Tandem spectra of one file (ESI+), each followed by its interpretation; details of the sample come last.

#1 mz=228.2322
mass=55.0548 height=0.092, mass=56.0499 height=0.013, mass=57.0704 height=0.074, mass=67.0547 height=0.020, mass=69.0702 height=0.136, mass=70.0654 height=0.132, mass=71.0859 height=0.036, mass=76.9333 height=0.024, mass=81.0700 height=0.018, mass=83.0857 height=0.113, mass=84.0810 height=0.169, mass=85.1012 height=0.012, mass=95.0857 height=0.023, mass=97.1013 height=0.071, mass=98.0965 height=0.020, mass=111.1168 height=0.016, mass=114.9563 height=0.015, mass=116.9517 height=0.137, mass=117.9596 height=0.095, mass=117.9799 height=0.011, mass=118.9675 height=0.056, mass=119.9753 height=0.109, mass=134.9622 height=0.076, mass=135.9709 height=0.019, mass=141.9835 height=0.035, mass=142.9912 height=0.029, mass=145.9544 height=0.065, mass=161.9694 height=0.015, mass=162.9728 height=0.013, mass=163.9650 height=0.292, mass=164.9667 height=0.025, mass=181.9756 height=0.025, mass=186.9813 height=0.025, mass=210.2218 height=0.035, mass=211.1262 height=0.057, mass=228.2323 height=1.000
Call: Ion formula probably C14H30NO+. This scan alone may not settle the call. It comes off at 5.7 min.

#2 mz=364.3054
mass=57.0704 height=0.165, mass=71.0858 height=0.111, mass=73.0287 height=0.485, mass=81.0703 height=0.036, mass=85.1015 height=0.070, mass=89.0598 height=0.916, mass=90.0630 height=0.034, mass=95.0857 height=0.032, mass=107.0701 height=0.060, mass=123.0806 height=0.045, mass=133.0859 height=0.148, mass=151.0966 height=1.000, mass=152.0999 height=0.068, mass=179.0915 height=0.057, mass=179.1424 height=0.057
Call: [M+NH4]+ of C19H38O5; probably 2-[2-(2-dodecoxyethoxy)ethoxy]ethyl formate, CCCCCCCCCCCCOCCOCCOCCOC=O or a near isomer. Likely class: Carboxylic acids and derivatives. It comes off at 5.7 min.
Assigned peaks: 57.0704 = C4H9+; 71.0858 = C5H11+; 73.0287 = C3H5O2+; 85.1015 = C6H13+; 107.0701 = C4H11O3+; 123.0806 = C8H11O+; 151.0966 = C6H15O4+; 179.0915 = C7H15O5+; 179.1424 = C12H19O+
Candidates for C19H38O5 [M+NH4]+, with the chance of each: 2-[2-(2-dodecoxyethoxy)ethoxy]ethyl formate, CCCCCCCCCCCCOCCOCCOCCOC=O: 0.71; something else: 0.29

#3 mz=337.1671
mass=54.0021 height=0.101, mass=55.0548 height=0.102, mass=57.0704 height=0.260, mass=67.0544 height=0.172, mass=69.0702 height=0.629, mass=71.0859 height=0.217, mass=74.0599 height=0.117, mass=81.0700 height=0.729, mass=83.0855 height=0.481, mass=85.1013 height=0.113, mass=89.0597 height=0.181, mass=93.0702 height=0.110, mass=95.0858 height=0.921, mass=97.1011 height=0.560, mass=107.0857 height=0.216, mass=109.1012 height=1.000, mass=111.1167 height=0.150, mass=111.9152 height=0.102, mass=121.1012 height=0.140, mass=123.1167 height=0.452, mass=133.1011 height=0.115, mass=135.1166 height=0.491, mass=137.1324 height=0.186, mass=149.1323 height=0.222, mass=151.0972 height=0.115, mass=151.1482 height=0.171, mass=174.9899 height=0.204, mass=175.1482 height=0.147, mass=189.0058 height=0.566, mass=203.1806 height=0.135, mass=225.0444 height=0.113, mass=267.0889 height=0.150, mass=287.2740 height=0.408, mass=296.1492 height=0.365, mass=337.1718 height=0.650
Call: Fragments with one fitting formula: 151.1482 C11H19+, 149.1323 C11H17+, 137.1324 C10H17+, 135.1166 C10H15+, 133.1011 C10H13+, 123.1167 C9H15+, 121.1012 C9H13+, 111.1167 C8H15+, 109.1012 C8H13+, 107.0857 C8H11+, 97.1011 C7H13+, 95.0858 C7H11+, 93.0702 C7H9+, 89.0597 C4H9O2+, 85.1013 C6H13+, 83.0855 C6H11+, 81.0700 C6H9+, 74.0599 C3H8NO+, 71.0859 C5H11+, 69.0702 C5H9+, 67.0544 C5H7+, 57.0704 C4H9+, 55.0548 C4H7+. It comes off at 5.7 min.

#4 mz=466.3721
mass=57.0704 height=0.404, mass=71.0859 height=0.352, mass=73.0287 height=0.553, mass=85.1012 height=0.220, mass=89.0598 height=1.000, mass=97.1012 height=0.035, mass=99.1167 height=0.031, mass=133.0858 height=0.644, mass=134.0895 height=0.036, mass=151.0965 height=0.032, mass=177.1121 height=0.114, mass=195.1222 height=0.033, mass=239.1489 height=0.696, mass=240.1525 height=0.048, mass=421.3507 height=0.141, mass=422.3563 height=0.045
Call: C24H52NO7+; most likely C24H48O7 as [M+NH4]+. No structure assigned. Likely class: Carboxylic acids and derivatives. This scan alone may not settle the call. It comes off at 5.7 min.
Assigned peaks: 57.0704 = C4H9+; 71.0859 = C5H11+; 73.0287 = C3H5O2+; 85.1012 = C6H13+; 239.1489 = C10H23O6+; 421.3507 = C23H49O6+ (loss of CH3NO)
Candidates for C24H48O7 [M+NH4]+, with the chance of each: CCCCCCCCCCCCCC(=O)OCCOCCOCCOCCOCCO: 0.05; CCCCCCCCCCCCCOCCOCCOCCOCCOCCOC=O (in silico): 0.05; CCCCCCCCCCCCOCCOCCOCCOCCOCCOC(C)=O: 0.03; something else: 0.87

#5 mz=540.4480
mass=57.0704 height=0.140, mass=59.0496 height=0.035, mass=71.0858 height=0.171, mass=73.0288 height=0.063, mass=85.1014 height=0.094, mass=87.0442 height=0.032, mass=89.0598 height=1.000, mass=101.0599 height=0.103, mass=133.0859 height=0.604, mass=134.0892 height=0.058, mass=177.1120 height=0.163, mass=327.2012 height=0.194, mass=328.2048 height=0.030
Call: [M+NH4]+ of C28H58O8; a weak lead is CCCCCCCCCCCCCCOCCOCCOCCOCCOCCOCCOCCO or something close to it. Likely class: Organooxygen compounds. It comes off at 5.7 min.
Assigned peaks: 57.0704 = C4H9+; 71.0858 = C5H11+; 73.0288 = C3H5O2+; 85.1014 = C6H13+; 101.0599 = C5H9O2+; 327.2012 = C14H31O8+
Candidates for C28H58O8 [M+NH4]+, with the chance of each: CCCCCCCCCCCCCCOCCOCCOCCOCCOCCOCCOCCO: 0.58; something else: 0.42

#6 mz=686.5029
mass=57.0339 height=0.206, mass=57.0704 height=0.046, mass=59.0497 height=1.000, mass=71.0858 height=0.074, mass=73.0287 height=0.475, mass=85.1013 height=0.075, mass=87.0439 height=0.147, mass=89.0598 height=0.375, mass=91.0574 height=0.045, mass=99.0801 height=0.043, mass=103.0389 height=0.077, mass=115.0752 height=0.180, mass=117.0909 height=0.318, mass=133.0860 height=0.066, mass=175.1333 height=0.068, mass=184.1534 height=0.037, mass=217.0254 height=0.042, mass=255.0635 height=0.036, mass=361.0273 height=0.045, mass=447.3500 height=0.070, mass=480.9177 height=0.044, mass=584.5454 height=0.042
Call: C34H72NO12+; most likely C34H68O12 as [M+NH4]+. No structure assigned. This scan alone may not settle the call. It comes off at 5.7 min.
Assigned peaks: 57.0339 = C3H5O+; 57.0704 = C4H9+; 59.0497 = C3H7O+; 71.0858 = C5H11+; 73.0287 = C3H5O2+; 85.1013 = C6H13+; 87.0439 = C4H7O2+; 89.0598 = C4H9O2+; 99.0801 = C6H11O+; 103.0389 = C4H7O3+; 115.0752 = C6H11O2+; 117.0909 = C6H13O2+; 133.0860 = C6H13O3+; 175.1333 = C9H19O3+
Candidates for C34H68O12 [M+NH4]+, with the chance of each: CCCCCCCCCCCCCOCCOCCOCCOCCOCCOCCOCCOCCOCCOCCC(=O)O: 0.14; CCCCCCCCCCCCCOCCOCCOCCOCCOCCOCCOCCOCCOCCOCCOC=O (in silico): 0.10; something else: 0.76

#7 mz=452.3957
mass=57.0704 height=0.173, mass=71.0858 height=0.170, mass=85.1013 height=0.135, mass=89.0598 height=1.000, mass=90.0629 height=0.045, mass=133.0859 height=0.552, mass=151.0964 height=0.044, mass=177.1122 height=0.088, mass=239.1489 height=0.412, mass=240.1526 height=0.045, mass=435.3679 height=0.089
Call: [M+NH4]+ of C24H50O6; a weak lead is CCCCCCCCCCCCCCOCCOCCOCCOCCOCCO or something close to it. It comes off at 5.7 min.
Assigned peaks: 57.0704 = C4H9+; 71.0858 = C5H11+; 85.1013 = C6H13+; 151.0964 = C6H15O4+; 239.1489 = C10H23O6+; 435.3679 = C24H51O6+ (loss of NH3)
Candidates for C24H50O6 [M+NH4]+, with the chance of each: CCCCCCCCCCCCCCOCCOCCOCCOCCOCCO: 0.55; something else: 0.45

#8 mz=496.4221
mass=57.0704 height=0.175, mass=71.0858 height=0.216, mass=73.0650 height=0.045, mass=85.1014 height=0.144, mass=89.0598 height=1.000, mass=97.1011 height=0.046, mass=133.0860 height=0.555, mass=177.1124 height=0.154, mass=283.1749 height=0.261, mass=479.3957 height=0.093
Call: [M+NH4]+ of C26H54O7; a weak lead is 3,6,9,12,15,18-Hexaoxadotriacontan-1-ol, CCCCCCCCCCCCCCOCCOCCOCCOCCOCCOCCO or something close to it. It comes off at 5.7 min.
Assigned peaks: 57.0704 = C4H9+; 71.0858 = C5H11+; 73.0650 = C4H9O+; 85.1014 = C6H13+; 97.1011 = C7H13+; 283.1749 = C12H27O7+; 479.3957 = C26H55O7+ (loss of NH3)
Candidates for C26H54O7 [M+NH4]+, with the chance of each: 3,6,9,12,15,18-Hexaoxadotriacontan-1-ol, CCCCCCCCCCCCCCOCCOCCOCCOCCOCCOCCO: 0.59; something else: 0.41

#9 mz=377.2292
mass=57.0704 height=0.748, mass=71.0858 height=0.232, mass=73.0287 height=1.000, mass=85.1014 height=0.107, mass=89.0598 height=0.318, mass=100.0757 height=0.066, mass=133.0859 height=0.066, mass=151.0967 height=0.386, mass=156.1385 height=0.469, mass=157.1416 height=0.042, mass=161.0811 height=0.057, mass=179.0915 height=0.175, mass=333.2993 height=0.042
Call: Tentative formulas, best first: C17H33N2O7+, score 0.27. Fragments with one fitting formula: 89.0598 C4H9O2+, 85.1014 C6H13+, 73.0287 C3H5O2+, 71.0858 C5H11+, 57.0704 C4H9+. It comes off at 5.7 min.

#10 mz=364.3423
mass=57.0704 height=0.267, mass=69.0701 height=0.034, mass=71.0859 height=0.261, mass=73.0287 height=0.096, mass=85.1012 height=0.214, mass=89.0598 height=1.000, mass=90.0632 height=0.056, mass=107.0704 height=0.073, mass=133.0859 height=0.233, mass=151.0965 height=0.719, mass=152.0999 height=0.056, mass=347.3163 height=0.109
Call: [M+NH4]+ of C20H42O4; a weak lead is 2-[2-(2-tetradecoxyethoxy)ethoxy]ethanol, CCCCCCCCCCCCCCOCCOCCOCCO or something close to it. Likely class: Organooxygen compounds. It comes off at 5.7 min.
Assigned peaks: 57.0704 = C4H9+; 71.0859 = C5H11+; 73.0287 = C3H5O2+; 85.1012 = C6H13+; 107.0704 = C4H11O3+; 151.0965 = C6H15O4+; 347.3163 = C20H43O4+ (loss of NH3)
Candidates for C20H42O4 [M+NH4]+, with the chance of each: 2-[2-(2-tetradecoxyethoxy)ethoxy]ethanol, CCCCCCCCCCCCCCOCCOCCOCCO: 0.63; something else: 0.37

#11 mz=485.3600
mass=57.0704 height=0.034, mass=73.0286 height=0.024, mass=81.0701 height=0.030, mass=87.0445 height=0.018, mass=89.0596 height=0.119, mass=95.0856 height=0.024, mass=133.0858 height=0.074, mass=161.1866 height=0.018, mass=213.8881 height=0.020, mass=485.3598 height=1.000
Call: Ion formula probably C29H50NaO4+. Another ion of the same compound would help confirm this. It comes off at 5.7 min.
Assigned peaks: 57.0704 = C4H9+; 73.0286 = C3H5O2+; 81.0701 = C6H9+; 87.0445 = C4H7O2+; 95.0856 = C7H11+; 485.3598 = precursor

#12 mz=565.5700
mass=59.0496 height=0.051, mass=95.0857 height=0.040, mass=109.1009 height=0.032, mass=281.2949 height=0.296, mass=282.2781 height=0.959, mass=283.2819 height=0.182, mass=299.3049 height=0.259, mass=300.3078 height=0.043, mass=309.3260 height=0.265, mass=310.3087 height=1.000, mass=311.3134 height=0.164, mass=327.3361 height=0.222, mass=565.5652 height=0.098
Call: [M+H]+ of C36H72N2O2; probably N-[2-(hexadecanoylamino)ethyl]octadecanamide, CCCCCCCCCCCCCCCCCC(=O)NCCNC(=O)CCCCCCCCCCCCCCC or a near isomer. It comes off at 5.7 min.
Assigned peaks: 59.0496 = C3H7O+; 281.2949 = C18H37N2+; 282.2781 = C18H36NO+; 299.3049 = C18H39N2O+; 309.3260 = C20H41N2+; 310.3087 = C20H40NO+; 327.3361 = C20H43N2O+; 565.5652 = precursor
Candidates for C36H72N2O2 [M+H]+, with the chance of each: N-[2-(hexadecanoylamino)ethyl]octadecanamide, CCCCCCCCCCCCCCCCCC(=O)NCCNC(=O)CCCCCCCCCCCCCCC: 0.73; something else: 0.27

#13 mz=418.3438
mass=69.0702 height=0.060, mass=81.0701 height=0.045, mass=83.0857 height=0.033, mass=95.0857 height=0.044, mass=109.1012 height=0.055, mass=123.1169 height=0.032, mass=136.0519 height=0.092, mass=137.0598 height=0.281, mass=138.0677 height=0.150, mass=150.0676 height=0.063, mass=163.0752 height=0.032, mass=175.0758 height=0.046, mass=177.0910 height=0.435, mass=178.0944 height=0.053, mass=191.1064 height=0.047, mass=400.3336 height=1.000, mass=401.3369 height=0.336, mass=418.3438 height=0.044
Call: Neutral losses: H2O to 400.3336. Fragments with one fitting formula: 109.1012 C8H13+, 69.0702 C5H9+. It comes off at 5.7 min.

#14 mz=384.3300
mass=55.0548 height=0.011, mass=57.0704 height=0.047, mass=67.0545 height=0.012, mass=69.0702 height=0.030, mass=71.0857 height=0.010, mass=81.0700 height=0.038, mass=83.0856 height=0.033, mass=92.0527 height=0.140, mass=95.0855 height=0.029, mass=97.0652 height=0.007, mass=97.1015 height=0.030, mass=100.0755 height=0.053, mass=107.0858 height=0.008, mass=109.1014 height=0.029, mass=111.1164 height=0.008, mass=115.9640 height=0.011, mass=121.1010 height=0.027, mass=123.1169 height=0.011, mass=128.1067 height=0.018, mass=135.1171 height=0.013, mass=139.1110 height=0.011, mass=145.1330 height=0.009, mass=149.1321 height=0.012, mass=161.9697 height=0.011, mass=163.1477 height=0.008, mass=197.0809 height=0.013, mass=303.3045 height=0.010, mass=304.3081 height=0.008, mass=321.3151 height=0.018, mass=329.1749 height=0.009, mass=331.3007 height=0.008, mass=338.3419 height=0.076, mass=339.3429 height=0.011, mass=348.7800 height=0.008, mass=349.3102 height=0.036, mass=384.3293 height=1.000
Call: Tentative formulas, best first: C23H46NOS+, score 0.72. Top candidate: [M+H]+ of C23H45NOS. Under C23H46NOS+: peaks explained: 338.3419 C22H44NO+, 321.3151 C22H41O+, 303.3045 C22H39+, 163.1477 C12H19+, 149.1321 C11H17+, 139.1110 C9H15O+, 135.1171 C10H15+, 128.1067 C7H14NO+, 123.1169 C9H15+, 121.1010 C9H13+, 111.1164 C8H15+, 109.1014 C8H13+, 107.0858 C8H11+, 100.0755 C5H10NO+, 97.1015 C7H13+, 97.0652 C6H9O+, 95.0855 C7H11+, 92.0527 C3H10NS+, 83.0856 C6H11+, 81.0700 C6H9+, 71.0857 C5H11+, 69.0702 C5H9+, 67.0545 C5H7+, 57.0704 C4H9+, 55.0548 C4H7+. It comes off at 5.7 min.

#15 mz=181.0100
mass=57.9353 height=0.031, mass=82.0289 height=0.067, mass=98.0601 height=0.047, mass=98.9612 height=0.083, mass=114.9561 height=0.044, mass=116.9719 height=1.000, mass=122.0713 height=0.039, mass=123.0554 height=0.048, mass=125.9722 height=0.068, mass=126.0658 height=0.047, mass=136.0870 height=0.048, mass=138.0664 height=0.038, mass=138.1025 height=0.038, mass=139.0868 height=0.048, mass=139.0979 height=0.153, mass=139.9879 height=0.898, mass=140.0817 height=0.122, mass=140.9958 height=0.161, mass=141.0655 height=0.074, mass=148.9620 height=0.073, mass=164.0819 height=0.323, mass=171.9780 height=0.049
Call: No confident match or formula. It comes off at 5.8 min.

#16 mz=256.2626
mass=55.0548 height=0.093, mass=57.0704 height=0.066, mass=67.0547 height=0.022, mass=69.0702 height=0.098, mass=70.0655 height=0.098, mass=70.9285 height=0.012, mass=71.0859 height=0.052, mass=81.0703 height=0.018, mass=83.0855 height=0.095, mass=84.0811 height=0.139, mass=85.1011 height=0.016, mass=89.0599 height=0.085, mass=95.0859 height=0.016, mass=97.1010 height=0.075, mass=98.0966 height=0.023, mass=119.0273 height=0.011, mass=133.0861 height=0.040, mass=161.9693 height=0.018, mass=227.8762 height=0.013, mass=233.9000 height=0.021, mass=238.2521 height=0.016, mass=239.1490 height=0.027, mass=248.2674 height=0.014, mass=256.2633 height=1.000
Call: Ion formula probably C16H34NO+. It comes off at 5.8 min.
Assigned peaks: 55.0548 = C4H7+; 57.0704 = C4H9+; 67.0547 = C5H7+; 69.0702 = C5H9+; 70.0655 = C4H8N+; 71.0859 = C5H11+; 81.0703 = C6H9+; 83.0855 = C6H11+; 84.0811 = C5H10N+; 85.1011 = C6H13+; 95.0859 = C7H11+; 97.1010 = C7H13+; 98.0966 = C6H12N+; 238.2521 = C16H32N+ (loss of H2O); 256.2633 = precursor

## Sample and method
Organism: Mus musculus
Mass spectrometer: Q Exactive
Preparation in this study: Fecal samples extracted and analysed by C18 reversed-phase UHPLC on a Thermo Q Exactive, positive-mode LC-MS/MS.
Sample: treatment: sleep disruption; method: C18 RP UHPLC, Q Exactive, positive mode; medium: regular chow diet; material: feces; time: day 4 of sleep disruption; latitude and longitude as deposited: 42.06 N, 87.67 W; strain: C57BL/6N
Dataset: ONR MouseStudy
